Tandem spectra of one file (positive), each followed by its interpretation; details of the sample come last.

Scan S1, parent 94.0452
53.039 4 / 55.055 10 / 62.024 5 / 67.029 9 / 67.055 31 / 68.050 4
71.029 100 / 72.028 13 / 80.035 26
No confident match or formula. RT 1.1 min.

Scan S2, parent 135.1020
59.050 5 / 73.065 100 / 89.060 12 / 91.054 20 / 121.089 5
[M+H]+ of C6H14O3, probably 2-(2-Ethoxyethoxy)ethanol, CCOCCOCCO. Likely class: Organooxygen compounds. A better scan would help confirm this. RT 1.3 min.
Assigned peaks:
59.050 C3H7O+ loss of C3H8O2
73.065 C4H9O+ (piece *CCOCC)
89.060 C4H9O2+ loss of C2H6O
Ranked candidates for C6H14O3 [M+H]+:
2-(2-Ethoxyethoxy)ethanol, CCOCCOCCO, p=0.76
not listed, p=0.24

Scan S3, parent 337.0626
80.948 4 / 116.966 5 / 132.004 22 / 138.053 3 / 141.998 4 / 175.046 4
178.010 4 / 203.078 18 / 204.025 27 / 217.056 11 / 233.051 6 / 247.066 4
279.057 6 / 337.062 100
Formula candidates: C9H13N4O10+ 0.14. RT 1.2 min.

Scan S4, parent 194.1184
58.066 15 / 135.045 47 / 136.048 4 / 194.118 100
C11H16NO2+; most likely C11H16NO2 as [M]+. No structure assigned. RT 1.2 min.
Assigned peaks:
58.066 C3H8N+
135.045 C8H7O2+ loss of C3H9N
194.118 C11H16NO2+ precursor
Ranked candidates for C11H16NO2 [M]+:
(4-carboxyphenyl)methyl-trimethylazanium, C[N+](C)(C)Cc1ccc(C(=O)O)cc1, p=0.55
(3-carboxyphenyl)methyl-trimethylazanium, C[N+](C)(C)Cc1cccc(C(=O)O)c1, p=0.06
not listed, p=0.39

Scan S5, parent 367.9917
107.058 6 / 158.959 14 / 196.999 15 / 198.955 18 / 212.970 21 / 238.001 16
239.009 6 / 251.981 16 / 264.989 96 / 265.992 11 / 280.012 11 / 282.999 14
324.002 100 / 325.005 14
Reads as iron adduct ion (FeC9H14NO11+). A better scan would help confirm this. RT 1.2 min.

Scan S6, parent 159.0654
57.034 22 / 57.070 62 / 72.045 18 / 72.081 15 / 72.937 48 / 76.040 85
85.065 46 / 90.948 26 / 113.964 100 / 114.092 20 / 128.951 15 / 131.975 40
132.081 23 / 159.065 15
Ion formula probably C7H11O4+. Much of the strong signal is not assigned to this ion. RT 1.3 min.

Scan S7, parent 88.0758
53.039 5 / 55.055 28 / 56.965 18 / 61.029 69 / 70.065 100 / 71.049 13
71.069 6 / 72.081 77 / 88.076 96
C4H10NO+; most likely C4H9NO as [M+H]+. No structure assigned. RT 1.2 min.

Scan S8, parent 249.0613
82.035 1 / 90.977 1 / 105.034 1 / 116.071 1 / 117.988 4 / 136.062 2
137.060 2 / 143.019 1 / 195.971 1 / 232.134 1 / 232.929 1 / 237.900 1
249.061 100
Not annotated. RT 1.2 min.

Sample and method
Organism or sample type: Mus musculus
MS platform: Q Exactive
Study design: Plasma from mice raised for 10 weeks under normal oxygen, intermittent hypoxia or intermittent hypercapnia, as a model of obstructive sleep apnea.
Material: blood plasma
Time: 10 weeks
Study: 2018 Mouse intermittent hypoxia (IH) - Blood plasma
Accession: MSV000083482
